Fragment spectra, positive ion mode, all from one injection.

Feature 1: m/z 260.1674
130.081:5
133.049:4
134.051:4
146.074:6
147.066:11
148.067:4
162.057:7 <C9H8NO2+>
173.084:6
174.053:7
174.204:5
175.064:43
176.061:6
186.064:7
188.073:13 <C11H10NO2+>
189.071:6
200.077:8
202.093:10
230.092:6
258.148:8
260.166:100 <C16H22NO2+ (precursor)>
What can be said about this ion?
Tentatively 2-heptyl-3-hydroxy-4(1H)-Quinolone, CCCCCCCc1nc2ccccc2c(O)c1O (C16H21NO2, [M+H]+). (p = 0.61). RT = 378 s.
Candidates for C16H21NO2 [M+H]+, with the chance of each: 0.61 2-heptyl-3-hydroxy-4(1H)-Quinolone, CCCCCCCc1nc2ccccc2c(O)c1O | 0.39 something else

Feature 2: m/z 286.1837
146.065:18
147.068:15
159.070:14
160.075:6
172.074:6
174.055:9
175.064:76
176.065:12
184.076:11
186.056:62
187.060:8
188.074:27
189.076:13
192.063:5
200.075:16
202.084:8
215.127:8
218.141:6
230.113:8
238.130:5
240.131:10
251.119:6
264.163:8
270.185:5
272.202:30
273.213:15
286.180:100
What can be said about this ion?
Best ion formula, uncertain: C18H24NO2+. A better scan would help confirm this. RT = 380 s

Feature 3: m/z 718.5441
83.092:4
95.083:5
97.101:9 <C7H13+>
99.119:4
109.106:7
121.103:4
123.118:6 <C9H15+>
135.123:3
163.154:8
165.163:5 <C12H21+>
179.194:6
222.243:4
239.240:3
265.255:5 <C18H33O+>
266.270:3
282.279:23 <C18H36NO+>
308.307:3
309.293:4
313.277:5
314.284:4 <C22H36N+>
339.290:7 <C21H39O3+>
575.517:5 <C34H72O4P+>
576.516:4
577.519:100 <C37H69O4+>
577.783:4
577.895:3
578.524:31
579.526:10
What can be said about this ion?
Tentatively the lipid PE 34:1 (C39H76NO8P, [M+H]+). A better scan would help confirm this. (p = 0.55). RT = 380 s

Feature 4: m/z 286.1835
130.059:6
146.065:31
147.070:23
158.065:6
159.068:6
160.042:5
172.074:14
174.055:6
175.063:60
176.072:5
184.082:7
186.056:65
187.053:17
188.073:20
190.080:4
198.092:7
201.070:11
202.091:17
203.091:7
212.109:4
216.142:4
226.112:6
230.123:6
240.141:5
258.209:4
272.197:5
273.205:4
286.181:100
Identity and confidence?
Likely calcium adduct ion: CaC17H28N+. (p = 0.58). RT = 382 s

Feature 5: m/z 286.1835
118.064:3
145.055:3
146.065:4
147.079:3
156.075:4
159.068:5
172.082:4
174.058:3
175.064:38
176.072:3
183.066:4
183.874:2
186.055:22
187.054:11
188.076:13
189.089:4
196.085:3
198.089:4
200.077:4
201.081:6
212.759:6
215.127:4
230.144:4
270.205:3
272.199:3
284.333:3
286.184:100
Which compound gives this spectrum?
Likely calcium adduct ion: CaC15H29NNa+. (p = 0.79). RT = 384 s

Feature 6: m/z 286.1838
98.056:11
106.065:6 <C7H8N+>
119.071:6
130.066:7 <C9H8N+>
142.071:9
146.057:13
147.067:18
158.057:6
159.068:7
162.056:12 <C9H8NO2+>
174.056:6 <C10H8NO2+>
175.062:100
176.051:6
181.111:7
184.067:7
186.056:49 <C11H8NO2+>
187.063:17
188.069:23 <C11H10NO2+>
189.071:5
198.093:9 <C13H12NO+>
200.068:26
202.085:22 <C12H12NO2+>
214.081:7
228.087:9
233.062:7
261.156:9
284.209:6
284.298:13
Identity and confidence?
Best ion formula, uncertain: C18H24NO2+. (p = 0.58). RT = 393 s.
Candidates for C18H23NO2 [M+H]+, with the chance of each: 0.22 1-hydroxy-2-(non-1-en-1-yl)quinolin-4-one, CCCCCCCC=Cc1cc(=O)c2ccccc2n1O | 0.78 something else

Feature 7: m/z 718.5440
83.083:8
109.101:15 <C8H13+>
123.118:7 <C9H15+>
135.123:7
139.139:5
140.156:5
149.137:6
165.163:7 <C12H21+>
195.184:5
239.238:10 <C16H31O+>
265.252:15 <C18H33O+>
276.168:5
282.281:10 <C18H36NO+>
308.294:6 <C20H38NO+>
311.257:5 <C19H35O3+>
321.277:5 <C21H37O2+>
356.196:5
360.328:10 <C24H42NO+>
382.829:5
390.827:7
406.330:5 <C25H44NO3+>
419.250:6
446.984:5
575.506:33 <C37H67O4+>
576.505:5
577.519:100 <C37H69O4+>
578.527:28 <C33H73NO4P+>
579.521:12
What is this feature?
Likely the lipid PE 34:1 (C39H76NO8P, [M+H]+). (p = 0.72). RT = 393 s

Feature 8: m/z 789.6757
184.069:6
260.158:9
343.121:6
360.321:19 <C22H43NNaO+>
361.326:7
371.170:8
406.328:100
407.328:20
478.363:7
525.781:10
537.376:6
591.514:5
760.433:8
What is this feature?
Best ion formula, uncertain: C46H90N2NaO6+. (p = 0.51). RT = 396 s.
Candidates for C23H45NO3 [2M+Na]+, with the chance of each: 0.16 N-Stearoyl valine, CCCCCCCCCCCCCCCCCC(=O)NC(C(=O)O)C(C)C | 0.04 4-hydroxy-1-octadecylpyrrolidine-2-carboxylic acid, CCCCCCCCCCCCCCCCCCN1CC(O)CC1C(=O)O | 0.80 something else

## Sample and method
Species: Pseudomonas aeruginosa
Acquired on: microTOF LC
Strain: PA14
Genotype: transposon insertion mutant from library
Extract: ethyl acetate/methanol
Study: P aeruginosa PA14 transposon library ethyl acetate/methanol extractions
Tags: proteomics
